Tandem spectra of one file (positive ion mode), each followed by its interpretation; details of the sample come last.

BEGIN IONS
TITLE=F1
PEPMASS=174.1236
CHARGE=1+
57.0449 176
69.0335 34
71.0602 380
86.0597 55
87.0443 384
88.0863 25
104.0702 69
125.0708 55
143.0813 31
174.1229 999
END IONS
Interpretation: Small ions: 143.0813 C6H11N2O2+, 104.0702 C4H10NO2+, 87.0443 C4H7O2+, 86.0597 C4H8NO+, 71.0602 C3H7N2+, 69.0335 C4H5O+, 57.0449 C2H5N2+. Formula: undetermined. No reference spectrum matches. Observed at 591 s.

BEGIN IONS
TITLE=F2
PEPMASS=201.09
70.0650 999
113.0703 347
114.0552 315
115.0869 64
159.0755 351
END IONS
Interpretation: Small ions: 70.0650 C4H8N+. Formula: undetermined. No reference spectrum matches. Observed at 590 s.

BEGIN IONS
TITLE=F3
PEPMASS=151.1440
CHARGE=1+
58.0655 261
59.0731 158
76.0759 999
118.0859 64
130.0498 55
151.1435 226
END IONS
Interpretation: Possibly a dimer of the ion at 76.0759. Small ions: 76.0759 C3H10NO+. Formula: undetermined. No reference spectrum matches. Observed at 587 s.

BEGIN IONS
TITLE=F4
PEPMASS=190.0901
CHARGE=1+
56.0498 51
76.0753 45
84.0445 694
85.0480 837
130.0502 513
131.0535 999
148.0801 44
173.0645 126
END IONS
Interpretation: Ion formula C7H13N2O4+; adduct and structure open. The selected precursor is its M+1 isotope peak. Observed at 587 s.

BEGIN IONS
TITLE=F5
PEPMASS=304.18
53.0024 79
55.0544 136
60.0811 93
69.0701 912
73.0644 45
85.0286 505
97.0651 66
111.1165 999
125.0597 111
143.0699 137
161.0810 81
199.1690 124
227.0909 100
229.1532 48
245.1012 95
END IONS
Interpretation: Small ions: 125.0597 C7H9O2+, 111.1165 C8H15+, 97.0651 C6H9O+, 85.0286 C4H5O2+, 69.0701 C5H9+, 60.0811 C3H10N+, 55.0544 C4H7+. Formula: undetermined. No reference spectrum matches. Observed at 586 s.

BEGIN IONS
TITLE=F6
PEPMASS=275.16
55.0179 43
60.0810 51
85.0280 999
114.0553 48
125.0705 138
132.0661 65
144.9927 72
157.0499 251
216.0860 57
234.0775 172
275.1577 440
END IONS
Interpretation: Small ions: 157.0499 C7H9O4+, 85.0280 C4H5O2+, 60.0810 C3H10N+. Formula: undetermined. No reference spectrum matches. Observed at 593 s.

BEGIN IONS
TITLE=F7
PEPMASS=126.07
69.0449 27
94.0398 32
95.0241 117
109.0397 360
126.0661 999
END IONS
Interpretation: Formula: undetermined. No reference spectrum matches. Observed at 585 s.

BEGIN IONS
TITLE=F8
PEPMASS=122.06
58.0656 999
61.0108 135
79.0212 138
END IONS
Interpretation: Small ions: 58.0656 C3H8N+. Formula: undetermined. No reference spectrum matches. Observed at 585 s.

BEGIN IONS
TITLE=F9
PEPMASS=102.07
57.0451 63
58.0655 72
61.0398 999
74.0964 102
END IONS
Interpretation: Formula: undetermined. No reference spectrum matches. Observed at 591 s.

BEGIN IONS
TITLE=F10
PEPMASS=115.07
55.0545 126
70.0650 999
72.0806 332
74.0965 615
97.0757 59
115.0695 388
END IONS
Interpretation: Formula: undetermined. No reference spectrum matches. Observed at 594 s.

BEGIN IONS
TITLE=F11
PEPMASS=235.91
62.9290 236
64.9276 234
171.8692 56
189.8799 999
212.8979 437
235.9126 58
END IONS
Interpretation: Reads as inorganic or metal-containing ion. Estimated probability 0.80. Observed at 588 s.

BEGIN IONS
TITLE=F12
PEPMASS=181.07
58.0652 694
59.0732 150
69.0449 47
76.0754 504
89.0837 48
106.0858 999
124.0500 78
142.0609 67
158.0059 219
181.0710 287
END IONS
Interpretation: Small ions: 142.0609 C5H8N3O2+, 76.0754 C3H10NO+, 58.0652 C3H8N+. Formula: undetermined. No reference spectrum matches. Observed at 585 s.

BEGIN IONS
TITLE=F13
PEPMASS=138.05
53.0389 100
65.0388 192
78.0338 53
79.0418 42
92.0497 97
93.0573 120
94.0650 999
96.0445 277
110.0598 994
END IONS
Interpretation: Small ions: 65.0388 C5H5+. Formula: undetermined. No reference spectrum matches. Observed at 591 s.

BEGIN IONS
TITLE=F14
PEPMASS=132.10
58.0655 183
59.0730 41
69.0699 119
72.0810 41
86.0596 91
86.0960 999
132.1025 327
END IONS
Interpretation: Small ions: 86.0960 C5H12N+, 86.0596 C4H8NO+, 69.0699 C5H9+, 58.0655 C3H8N+. Formula: undetermined. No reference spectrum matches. Observed at 587 s.

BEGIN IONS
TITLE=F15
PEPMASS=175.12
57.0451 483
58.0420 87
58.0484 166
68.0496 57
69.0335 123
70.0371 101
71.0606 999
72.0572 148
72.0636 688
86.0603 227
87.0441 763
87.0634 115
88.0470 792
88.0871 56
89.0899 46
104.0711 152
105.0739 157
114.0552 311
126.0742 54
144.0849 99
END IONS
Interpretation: Small ions: 114.0552 C5H8NO2+, 104.0711 C4H10NO2+, 88.0871 C3H10N3+, 86.0603 C4H8NO+, 71.0606 C3H7N2+, 68.0496 C4H6N+, 57.0451 C2H5N2+. Formula: undetermined. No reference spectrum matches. Observed at 594 s.

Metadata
Source: Homo sapiens
MS platform: Q Exactive
Extract: chloroform/methanol/water (1:3:1)
Material: urine
Method: pHILIC, Q Exactive, positive mode MS/MS
Smoking: NonSmoker
Clinical group: resistant hypertension patients
Title: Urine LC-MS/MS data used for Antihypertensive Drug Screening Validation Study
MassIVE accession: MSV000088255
